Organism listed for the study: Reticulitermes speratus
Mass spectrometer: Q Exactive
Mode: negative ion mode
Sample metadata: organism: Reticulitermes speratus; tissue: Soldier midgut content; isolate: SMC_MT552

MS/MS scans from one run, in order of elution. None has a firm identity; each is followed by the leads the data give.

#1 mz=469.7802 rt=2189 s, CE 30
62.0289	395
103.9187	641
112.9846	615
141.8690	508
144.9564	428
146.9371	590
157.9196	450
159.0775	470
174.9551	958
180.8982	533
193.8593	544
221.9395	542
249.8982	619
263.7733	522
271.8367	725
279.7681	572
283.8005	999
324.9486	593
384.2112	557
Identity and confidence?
Likely inorganic or metal-containing ion.

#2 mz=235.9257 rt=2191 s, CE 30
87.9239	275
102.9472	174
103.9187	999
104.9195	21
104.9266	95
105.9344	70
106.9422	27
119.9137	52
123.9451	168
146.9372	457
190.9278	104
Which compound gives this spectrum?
Likely inorganic or metal-containing ion.

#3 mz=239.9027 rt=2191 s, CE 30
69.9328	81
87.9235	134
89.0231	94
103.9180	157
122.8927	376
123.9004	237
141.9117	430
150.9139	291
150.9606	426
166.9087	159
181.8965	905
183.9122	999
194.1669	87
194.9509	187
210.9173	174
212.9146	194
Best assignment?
Likely inorganic or metal-containing ion.

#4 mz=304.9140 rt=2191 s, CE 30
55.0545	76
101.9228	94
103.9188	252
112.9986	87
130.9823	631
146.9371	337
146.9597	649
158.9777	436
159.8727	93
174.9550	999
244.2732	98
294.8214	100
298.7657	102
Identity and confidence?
Likely inorganic or metal-containing ion.

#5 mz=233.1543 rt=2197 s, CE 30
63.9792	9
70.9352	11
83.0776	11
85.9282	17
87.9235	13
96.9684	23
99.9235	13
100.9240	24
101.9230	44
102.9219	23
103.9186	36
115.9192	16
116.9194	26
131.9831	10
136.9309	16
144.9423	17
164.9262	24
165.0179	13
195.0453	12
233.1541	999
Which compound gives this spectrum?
Likely inorganic or metal-containing ion.

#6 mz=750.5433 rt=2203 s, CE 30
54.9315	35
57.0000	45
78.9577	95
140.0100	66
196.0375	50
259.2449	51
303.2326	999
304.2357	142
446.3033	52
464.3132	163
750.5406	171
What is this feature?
The ion is C43H77NO7P-. This scan alone may not settle the call.

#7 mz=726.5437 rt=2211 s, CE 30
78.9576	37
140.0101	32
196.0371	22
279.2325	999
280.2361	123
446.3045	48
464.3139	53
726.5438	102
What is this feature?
The ion is C41H77NO7P-.

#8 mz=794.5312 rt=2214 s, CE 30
64.9522	60
70.0062	66
102.9473	71
149.9615	64
161.9357	73
227.2176	72
235.8379	70
241.1144	70
271.8362	97
279.2322	999	C16H32NaO2-
280.2360	132
726.5411	173
785.7676	76
789.1003	76
Which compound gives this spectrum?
Tentatively the lipid PE O-36:3 (C41H78NO7P, [M-H+HCOONa]-). Another ion of the same compound would help confirm this.

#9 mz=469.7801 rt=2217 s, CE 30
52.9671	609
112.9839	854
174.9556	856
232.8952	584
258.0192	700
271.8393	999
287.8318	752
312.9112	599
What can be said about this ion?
Likely inorganic or metal-containing ion. The spectrum may be mixed.

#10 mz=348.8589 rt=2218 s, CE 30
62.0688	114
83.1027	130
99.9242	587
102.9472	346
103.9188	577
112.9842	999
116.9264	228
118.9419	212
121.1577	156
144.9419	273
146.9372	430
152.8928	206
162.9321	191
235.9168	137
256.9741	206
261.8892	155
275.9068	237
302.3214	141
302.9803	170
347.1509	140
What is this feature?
Likely inorganic or metal-containing ion. The spectrum may be mixed.

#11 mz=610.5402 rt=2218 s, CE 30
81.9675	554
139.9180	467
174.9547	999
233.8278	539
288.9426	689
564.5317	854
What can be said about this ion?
Likely inorganic or metal-containing ion.

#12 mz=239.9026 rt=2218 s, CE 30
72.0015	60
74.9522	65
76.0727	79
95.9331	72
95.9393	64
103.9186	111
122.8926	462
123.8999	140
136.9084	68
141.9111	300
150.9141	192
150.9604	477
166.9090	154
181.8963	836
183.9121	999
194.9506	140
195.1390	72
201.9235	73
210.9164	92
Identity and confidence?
Likely inorganic or metal-containing ion.

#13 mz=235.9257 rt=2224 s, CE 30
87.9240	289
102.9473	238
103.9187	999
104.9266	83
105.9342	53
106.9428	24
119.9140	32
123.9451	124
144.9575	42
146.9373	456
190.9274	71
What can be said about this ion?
Likely inorganic or metal-containing ion.

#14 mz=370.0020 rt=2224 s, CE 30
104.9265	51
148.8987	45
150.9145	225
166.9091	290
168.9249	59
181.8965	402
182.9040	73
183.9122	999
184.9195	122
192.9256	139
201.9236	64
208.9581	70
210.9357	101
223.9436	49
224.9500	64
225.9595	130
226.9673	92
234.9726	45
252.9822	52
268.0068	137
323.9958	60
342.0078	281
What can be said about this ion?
Likely inorganic or metal-containing ion.

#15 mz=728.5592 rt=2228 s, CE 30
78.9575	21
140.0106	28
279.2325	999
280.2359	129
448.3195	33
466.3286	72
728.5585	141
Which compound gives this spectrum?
The ion is C41H79NO7P-.

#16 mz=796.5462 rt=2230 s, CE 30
146.9379	60
184.9846	49	CH7NaO7P-
216.2643	47
279.2322	999	C16H32NaO2-
280.2338	77
419.7037	50
728.5584	235
What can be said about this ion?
Tentative composition C42H80NNaO9P-.

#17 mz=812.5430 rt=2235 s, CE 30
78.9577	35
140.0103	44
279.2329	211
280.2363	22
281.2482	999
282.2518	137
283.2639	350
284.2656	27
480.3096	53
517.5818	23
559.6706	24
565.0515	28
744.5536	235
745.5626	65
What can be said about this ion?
Tentative composition C44H79NO10P-.

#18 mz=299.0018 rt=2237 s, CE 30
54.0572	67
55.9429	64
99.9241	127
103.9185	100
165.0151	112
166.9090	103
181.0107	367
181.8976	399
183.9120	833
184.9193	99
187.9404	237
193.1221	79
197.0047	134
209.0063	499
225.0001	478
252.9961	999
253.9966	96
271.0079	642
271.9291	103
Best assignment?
Losses from the precursor: CO to 271.0079, CH2O2 to 252.9961.

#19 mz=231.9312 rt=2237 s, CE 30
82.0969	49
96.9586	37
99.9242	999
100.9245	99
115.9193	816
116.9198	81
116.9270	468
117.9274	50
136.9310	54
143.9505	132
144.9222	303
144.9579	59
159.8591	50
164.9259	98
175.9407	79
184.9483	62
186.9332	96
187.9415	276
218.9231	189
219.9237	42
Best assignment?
Likely inorganic or metal-containing ion.

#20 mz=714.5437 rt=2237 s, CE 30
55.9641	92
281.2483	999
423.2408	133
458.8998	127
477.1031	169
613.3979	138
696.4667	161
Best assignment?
Tentative composition C40H77NO7P-.

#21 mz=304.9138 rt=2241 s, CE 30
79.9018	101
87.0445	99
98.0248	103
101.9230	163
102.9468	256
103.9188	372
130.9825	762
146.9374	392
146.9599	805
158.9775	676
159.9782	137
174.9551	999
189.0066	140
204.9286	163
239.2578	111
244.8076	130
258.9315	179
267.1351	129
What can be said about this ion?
Likely inorganic or metal-containing ion.

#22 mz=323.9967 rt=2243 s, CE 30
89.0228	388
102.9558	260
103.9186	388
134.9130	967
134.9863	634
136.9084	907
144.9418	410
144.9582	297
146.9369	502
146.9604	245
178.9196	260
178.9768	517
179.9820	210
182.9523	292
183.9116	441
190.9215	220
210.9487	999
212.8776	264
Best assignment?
Likely inorganic or metal-containing ion.
